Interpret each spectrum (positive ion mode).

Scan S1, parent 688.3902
(55.055 20) [C4H7+],
(57.034 12) [C3H5O+],
(67.055 42) [C5H7+],
(69.071 14) [C5H9+],
(79.055 68) [C6H7+],
(81.034 58) [C5H5O+],
(81.071 46) [C6H9+],
(83.050 20) [C5H7O+],
(83.086 17) [C6H11+],
(85.029 18) [C4H5O2+],
(91.055 63) [C7H7+],
(93.070 53) [C7H9+],
(95.050 30) [C6H7O+],
(95.086 22) [C7H11+],
(105.070 44) [C8H9+],
(107.050 8) [C7H7O+],
(107.086 16) [C8H11+],
(117.070 8) [C9H9+],
(119.086 30) [C9H11+],
(121.102 11) [C9H13+],
(129.070 18) [C10H9+],
(133.101 17) [C10H13+],
(145.101 10) [C11H13+],
(147.117 32) [C11H15+],
(157.102 9) [C12H13+],
(171.117 15) [C13H15+],
(175.112 11) [C12H15O+],
(193.122 28) [C12H17O2+],
(207.138 21) [C13H19O2+],
(211.133 39) [C12H19O3+],
(267.159 44) [C15H23O4+],
(281.175 63) [C16H25O4+],
(285.170 42) [C15H25O5+],
(473.290 100),
(491.301 82) [C28H43O7+],
(492.303 9)
Call: C34H58NO13+; most likely C34H54O13 as [M+NH4]+. No structure assigned. CE 27.5.

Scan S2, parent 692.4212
(55.055 18) [C4H7+],
(57.034 10) [C3H5O+],
(67.055 74) [C5H7+],
(69.071 15) [C5H9+],
(71.050 19) [C4H7O+],
(79.055 34) [C6H7+],
(81.071 100) [C6H9+],
(83.050 7) [C5H7O+],
(83.086 17) [C6H11+],
(85.065 8) [C5H9O+],
(91.055 26) [C7H7+],
(93.071 43) [C7H9+],
(95.050 7) [C6H7O+],
(95.086 17) [C7H11+],
(97.065 10) [C6H9O+],
(105.070 11) [C8H9+],
(107.086 27) [C8H11+],
(109.102 19) [C8H13+],
(117.070 8) [C9H9+],
(121.101 10) [C9H13+],
(123.117 9) [C9H15+],
(131.086 9) [C10H11+],
(133.101 18) [C10H13+],
(135.117 7) [C10H15+],
(149.133 18) [C11H17+],
(159.117 10) [C12H15+],
(195.138 10) [C12H19O2+],
(229.143 13) [C12H21O4+],
(269.175 34) [C15H25O4+],
(301.201 9) [C16H29O5+],
(423.274 10) [C24H39O6+],
(437.290 45) [C25H41O6+],
(451.305 7) [C26H43O6+],
(463.306 48),
(464.308 6),
(495.337 40)
Call: Tentative composition C34H62NO13+. CE 27.5.

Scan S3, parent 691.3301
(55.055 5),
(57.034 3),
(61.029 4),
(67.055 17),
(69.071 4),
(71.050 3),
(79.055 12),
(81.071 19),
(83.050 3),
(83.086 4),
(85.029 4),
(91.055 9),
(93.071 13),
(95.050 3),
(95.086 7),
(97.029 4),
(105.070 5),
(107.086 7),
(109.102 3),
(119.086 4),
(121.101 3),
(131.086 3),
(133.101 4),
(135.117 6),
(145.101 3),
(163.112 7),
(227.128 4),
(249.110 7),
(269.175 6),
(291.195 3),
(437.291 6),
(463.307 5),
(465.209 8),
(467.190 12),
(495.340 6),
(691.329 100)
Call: Low-mass fragments fit 163.112 C11H15O+, 145.101 C11H13+, 135.117 C10H15+, 133.101 C10H13+, 131.086 C10H11+, 121.101 C9H13+, 119.086 C9H11+, 109.102 C8H13+, 107.086 C8H11+, 105.070 C8H9+, 97.029 C5H5O2+, 95.086 C7H11+, 95.050 C6H7O+, 91.055 C7H7+, 85.029 C4H5O2+. CE 27.5.

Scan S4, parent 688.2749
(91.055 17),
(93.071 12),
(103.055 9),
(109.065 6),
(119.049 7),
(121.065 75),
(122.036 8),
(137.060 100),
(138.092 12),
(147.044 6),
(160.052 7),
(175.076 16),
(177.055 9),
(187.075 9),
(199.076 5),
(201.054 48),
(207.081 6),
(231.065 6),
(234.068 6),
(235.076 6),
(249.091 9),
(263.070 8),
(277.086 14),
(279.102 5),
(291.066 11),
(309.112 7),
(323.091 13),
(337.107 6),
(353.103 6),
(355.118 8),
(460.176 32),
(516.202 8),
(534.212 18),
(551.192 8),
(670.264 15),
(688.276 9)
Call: Precursor loses H2O to 670.264. Low-mass fragments fit 138.092 C8H12NO+, 137.060 C8H9O2+, 121.065 C8H9O+, 109.065 C7H9O+, 103.055 C8H7+, 93.071 C7H9+. CE 27.5.

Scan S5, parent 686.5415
(55.055 4) [C4H7+],
(57.071 34) [C4H9+],
(67.055 5) [C5H7+],
(69.071 5) [C5H9+],
(71.086 31) [C5H11+],
(73.066 9) [C4H9O+],
(79.055 3),
(81.071 7) [C6H9+],
(83.050 3),
(83.086 5) [C6H11+],
(85.102 21) [C6H13+],
(87.045 9) [C4H7O2+],
(89.060 100) [C4H9O2+],
(93.070 4),
(95.086 2),
(97.102 5) [C7H13+],
(99.117 2),
(105.070 2),
(107.050 2),
(107.071 2),
(109.102 2),
(111.117 3),
(113.133 2),
(117.091 4),
(125.133 2),
(130.087 2),
(131.070 2),
(133.086 47) [C6H13O3+],
(177.112 17) [C8H17O4+],
(221.138 3),
(299.295 4) [C19H39O2+],
(313.274 8) [C19H37O3+],
(343.321 3),
(413.222 2),
(507.402 5),
(669.511 2)
Call: [M+NH4]+ of C35H72O11; a weak lead is CCCCCCCCCCCCCCCOCCOCCOCCOCCOCCOCCOCCOCCOCCOCCO or something close to it. Class: Organooxygen compounds. CE 27.5.
Structure candidates for C35H72O11 [M+NH4]+, most likely first: CCCCCCCCCCCCCCCOCCOCCOCCOCCOCCOCCOCCOCCOCCOCCO, p=0.40 | other, p=0.60

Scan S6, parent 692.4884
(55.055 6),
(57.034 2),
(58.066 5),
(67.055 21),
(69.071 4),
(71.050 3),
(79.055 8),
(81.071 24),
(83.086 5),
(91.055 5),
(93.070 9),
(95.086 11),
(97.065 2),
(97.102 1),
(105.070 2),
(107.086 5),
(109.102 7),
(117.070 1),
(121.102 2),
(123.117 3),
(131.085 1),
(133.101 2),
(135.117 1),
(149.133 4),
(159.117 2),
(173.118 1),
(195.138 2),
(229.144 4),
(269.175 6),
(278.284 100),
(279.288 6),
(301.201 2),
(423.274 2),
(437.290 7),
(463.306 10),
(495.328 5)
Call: Low-mass fragments fit 109.102 C8H13+, 107.086 C8H11+, 95.086 C7H11+, 93.070 C7H9+. Candidate ion formulas, none certain: C43H66NO6+, score 0.32. CE 27.5.

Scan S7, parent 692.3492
(69.034 4),
(81.034 3),
(81.071 5) [C6H9+],
(85.029 27) [C4H5O2+],
(93.071 4) [C7H9+],
(95.086 7) [C7H11+],
(97.029 9) [C5H5O2+],
(105.070 7) [C8H9+],
(107.086 4),
(109.102 4),
(119.086 4) [C9H11+],
(127.039 6) [C6H7O3+],
(131.086 3),
(145.050 8) [C6H9O4+],
(145.101 4),
(147.117 6) [C11H15+],
(149.133 3),
(157.101 4) [C12H13+],
(159.117 7) [C12H15+],
(161.133 2),
(163.060 3),
(185.133 4),
(199.149 4),
(201.164 5) [C15H21+],
(213.164 6) [C16H21+],
(231.138 3),
(241.195 58) [C18H25+],
(242.199 5),
(243.211 14) [C18H27+],
(259.206 16) [C18H27O+],
(269.190 8) [C19H25O+],
(287.201 100) [C19H27O2+],
(288.204 8),
(315.195 82) [C20H27O3+],
(316.198 6),
(333.206 30) [C20H29O4+]
Call: C32H54NO15+; most likely C32H50O15 as [M+NH4]+. No structure assigned. CE 27.5.

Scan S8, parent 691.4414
(55.055 30) [C4H7+],
(57.034 15) [C3H5O+],
(67.055 89) [C5H7+],
(69.034 23) [C4H5O+],
(69.071 23) [C5H9+],
(79.055 61) [C6H7+],
(81.034 46) [C5H5O+],
(81.071 100) [C6H9+],
(83.050 28) [C5H7O+],
(83.086 16) [C6H11+],
(91.055 47) [C7H7+],
(93.071 67) [C7H9+],
(95.050 13) [C6H7O+],
(95.086 52) [C7H11+],
(97.029 13) [C5H5O2+],
(97.065 10) [C6H9O+],
(105.070 36) [C8H9+],
(107.086 36) [C8H11+],
(109.102 19) [C8H13+],
(117.070 18) [C9H9+],
(119.086 29) [C9H11+],
(121.102 27) [C9H13+],
(123.117 9) [C9H15+],
(129.055 12) [C6H9O3+],
(129.070 9) [C10H9+],
(131.086 23) [C10H11+],
(133.101 21) [C10H13+],
(135.117 14) [C10H15+],
(145.101 16) [C11H13+],
(147.117 17) [C11H15+],
(149.133 16) [C11H17+],
(159.117 17) [C12H15+],
(269.175 20) [C15H25O4+],
(335.258 20) [C21H35O3+],
(529.391 28) [C33H53O5+],
(691.444 10) [precursor]
Call: Tentative composition C39H63O10+. CE 27.5.

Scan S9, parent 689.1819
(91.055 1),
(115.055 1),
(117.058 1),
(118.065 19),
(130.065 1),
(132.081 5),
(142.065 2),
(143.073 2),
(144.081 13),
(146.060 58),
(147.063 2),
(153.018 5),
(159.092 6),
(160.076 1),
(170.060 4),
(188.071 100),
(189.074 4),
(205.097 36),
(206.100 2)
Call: Low-mass fragments fit 159.092 C10H11N2+, 144.081 C10H10N+, 132.081 C9H10N+, 118.065 C8H8N+. Candidate ion formulas, none certain: C31H33N2O16+, score 0.12. CE 27.5.

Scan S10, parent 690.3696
(55.055 14) [C4H7+],
(57.034 13) [C3H5O+],
(67.055 23) [C5H7+],
(69.071 8) [C5H9+],
(79.055 31) [C6H7+],
(81.034 38) [C5H5O+],
(81.071 28) [C6H9+],
(83.050 12) [C5H7O+],
(83.086 18) [C6H11+],
(85.029 18) [C4H5O2+],
(91.055 22) [C7H7+],
(93.070 37) [C7H9+],
(95.050 20) [C6H7O+],
(95.086 33) [C7H11+],
(105.070 17) [C8H9+],
(107.050 10) [C7H7O+],
(107.086 25) [C8H11+],
(117.070 8) [C9H9+],
(119.086 22) [C9H11+],
(121.101 16) [C9H13+],
(133.102 10) [C10H13+],
(135.117 39) [C10H15+],
(145.101 25) [C11H13+],
(147.117 8) [C11H15+],
(163.112 55) [C11H15O+],
(175.112 9) [C12H15O+],
(181.122 9) [C11H17O2+],
(193.123 27) [C12H17O2+],
(211.133 36) [C12H19O3+],
(227.128 66) [C12H19O4+],
(267.159 31) [C15H23O4+],
(283.154 58) [C15H23O5+],
(285.170 54) [C15H25O5+],
(475.269 31),
(493.280 100) [C27H41O8+],
(494.283 12)
Call: Tentatively the lipid MGDG 24:5;O4 (C33H52O14, [M+NH4]+). CE 27.5.

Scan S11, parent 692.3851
(55.055 21) [C4H7+],
(57.034 18) [C3H5O+],
(67.055 32) [C5H7+],
(69.071 10) [C5H9+],
(79.055 33) [C6H7+],
(81.034 96) [C5H5O+],
(81.071 41) [C6H9+],
(83.050 20) [C5H7O+],
(83.086 30) [C6H11+],
(85.029 39) [C4H5O2+],
(91.055 43) [C7H7+],
(93.070 24) [C7H9+],
(95.050 40) [C6H7O+],
(95.086 14) [C7H11+],
(105.070 31) [C8H9+],
(107.050 10) [C7H7O+],
(107.086 10) [C8H11+],
(111.081 17) [C7H11O+],
(119.086 26) [C9H11+],
(121.101 14) [C9H13+],
(129.070 17) [C10H9+],
(131.086 15) [C10H11+],
(133.101 17) [C10H13+],
(147.117 21) [C11H15+],
(149.096 10) [C10H13O+],
(157.101 23) [C12H13+],
(175.112 20) [C12H15O+],
(177.055 10) [C10H9O3+],
(193.122 65) [C12H17O2+],
(211.133 100) [C12H19O3+],
(267.159 38) [C15H23O4+],
(285.170 91) [C15H25O5+],
(459.275 21),
(477.285 25),
(495.295 73) [C27H43O8+],
(496.298 10)
Call: Tentatively the lipid MGDG 24:4;O4 (C33H54O14, [M+NH4]+). CE 27.5.

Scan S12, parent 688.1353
(69.034 5) [C4H5O+],
(85.029 6) [C4H5O2+],
(97.029 10) [C5H5O2+],
(127.039 5) [C6H7O3+],
(147.044 3),
(153.018 17) [C7H5O4+],
(163.039 4) [C9H7O3+],
(165.018 6) [C8H5O4+],
(167.034 5) [C8H7O4+],
(175.039 5) [C10H7O3+],
(177.019 4),
(179.034 4),
(183.029 8) [C8H7O5+],
(191.034 13) [C10H7O4+],
(193.013 11) [C9H5O5+],
(193.050 4),
(195.028 5) [C9H7O5+],
(203.034 39) [C11H7O4+],
(207.030 3),
(211.024 5) [C9H7O6+],
(219.029 46) [C11H7O5+],
(221.009 12),
(221.043 5),
(223.024 8) [C10H7O6+],
(231.029 8) [C12H7O5+],
(233.008 8),
(239.019 5) [C10H7O7+],
(247.024 76) [C12H7O6+],
(249.039 9) [C12H9O6+],
(265.035 11) [C12H9O7+],
(275.019 33) [C13H7O7+],
(293.029 36) [C13H9O8+],
(321.024 14) [C14H9O9+],
(339.035 100) [C14H11O10+],
(340.037 6),
(357.045 50) [C14H13O11+]
Call: [M+NH4]+ of C27H26O20; a weak lead is O=C(O)CC(C(=O)OC1C(CO)OC(OC(=O)c2cc(O)c(O)c(O)c2)C(O)C1O)C1c2c(cc(O)c(O)c2O)C(=O)OC1C(=O)O or something close to it. CE 27.5.

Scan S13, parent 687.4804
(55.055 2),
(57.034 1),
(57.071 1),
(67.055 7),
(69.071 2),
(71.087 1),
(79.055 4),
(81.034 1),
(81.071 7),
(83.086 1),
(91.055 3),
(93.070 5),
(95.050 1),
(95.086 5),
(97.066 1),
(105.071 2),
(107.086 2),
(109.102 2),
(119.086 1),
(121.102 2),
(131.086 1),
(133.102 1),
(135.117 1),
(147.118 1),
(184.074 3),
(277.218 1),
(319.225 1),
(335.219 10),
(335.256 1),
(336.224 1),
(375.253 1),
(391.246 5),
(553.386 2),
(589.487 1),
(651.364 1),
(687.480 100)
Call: Low-mass fragments fit 135.117 C10H15+, 133.102 C10H13+, 131.086 C10H11+, 121.102 C9H13+, 119.086 C9H11+, 107.086 C8H11+, 95.050 C6H7O+, 93.070 C7H9+, 91.055 C7H7+. CE 27.5.

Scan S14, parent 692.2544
(103.055 3),
(105.070 9) [C8H9+],
(115.055 3),
(131.049 3),
(133.065 5) [C9H9O+],
(137.060 10) [C8H9O2+],
(146.036 6),
(153.018 4) [C7H5O4+],
(161.060 59) [C10H9O2+],
(163.076 5) [C10H11O2+],
(175.075 25) [C11H11O2+],
(205.065 4),
(207.081 3),
(219.102 9) [C13H15O3+],
(222.067 3),
(233.096 7) [C17H13O+],
(235.075 4) [C16H11O2+],
(237.091 7) [C16H13O2+],
(250.062 6),
(250.099 5),
(252.079 3),
(261.091 8) [C18H13O2+],
(264.077 5),
(265.086 26) [C17H13O3+],
(265.122 4),
(267.102 5) [C17H15O3+],
(278.094 7),
(293.117 14) [C19H17O3+],
(297.112 5) [C18H17O4+],
(299.127 4) [C18H19O4+],
(311.128 69) [C19H19O4+],
(312.131 5),
(325.143 4),
(343.154 100) [C20H23O5+],
(344.158 8),
(494.311 5)
Call: Tentative composition C33H42NO15+. CE 27.5.

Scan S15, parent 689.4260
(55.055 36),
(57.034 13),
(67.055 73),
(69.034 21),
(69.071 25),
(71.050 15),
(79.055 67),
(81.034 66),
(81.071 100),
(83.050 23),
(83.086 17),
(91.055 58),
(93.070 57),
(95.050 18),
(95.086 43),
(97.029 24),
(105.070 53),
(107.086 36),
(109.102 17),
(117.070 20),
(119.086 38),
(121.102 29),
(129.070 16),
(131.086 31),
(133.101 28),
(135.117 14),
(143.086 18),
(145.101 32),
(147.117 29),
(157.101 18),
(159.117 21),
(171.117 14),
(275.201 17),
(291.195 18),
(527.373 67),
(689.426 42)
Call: Precursor loses C6H10O5 to 527.373. Low-mass fragments fit 171.117 C13H15+, 159.117 C12H15+, 157.101 C12H13+, 147.117 C11H15+, 145.101 C11H13+, 143.086 C11H11+, 135.117 C10H15+, 133.101 C10H13+, 131.086 C10H11+, 129.070 C10H9+, 121.102 C9H13+, 119.086 C9H11+, 117.070 C9H9+, 109.102 C8H13+, 107.086 C8H11+, 105.070 C8H9+, 97.029 C5H5O2+, 95.086 C7H11+, 95.050 C6H7O+, 93.070 C7H9+, 91.055 C7H7+. CE 27.5.

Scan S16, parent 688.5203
(55.055 4) [C4H7+],
(57.071 34) [C4H9+],
(67.055 3),
(69.071 5) [C5H9+],
(71.086 32) [C5H11+],
(73.066 9) [C4H9O+],
(79.055 2),
(81.034 3),
(81.071 4) [C6H9+],
(83.086 3),
(85.102 19) [C6H13+],
(87.045 9) [C4H7O2+],
(89.060 100) [C4H9O2+],
(91.054 2),
(91.076 2),
(97.102 4) [C7H13+],
(99.117 4) [C7H15+],
(111.117 3),
(113.133 3),
(117.091 8) [C6H13O2+],
(130.087 3),
(131.070 3),
(133.086 51) [C6H13O3+],
(161.118 2),
(169.195 3),
(175.097 2),
(177.112 18) [C8H17O4+],
(184.073 6),
(211.134 2),
(213.221 2),
(221.138 4),
(257.248 8) [C16H33O2+],
(301.274 4) [C18H37O3+],
(503.308 2),
(671.498 2),
(688.515 2) [precursor]
Call: [M+NH4]+ of C34H70O12; a weak lead is CCCCCCCCCCCCOCCOCCOCCOCCOCCOCCOCCOCCOCCOCCOCCO or something close to it. CE 27.5.
Structure candidates for C34H70O12 [M+NH4]+, most likely first: CCCCCCCCCCCCOCCOCCOCCOCCOCCOCCOCCOCCOCCOCCOCCO, p=0.56 | other, p=0.44

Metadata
Species named by the depositors: Persicaria chinensis
Mass spectrometer: Q Exactive
Title: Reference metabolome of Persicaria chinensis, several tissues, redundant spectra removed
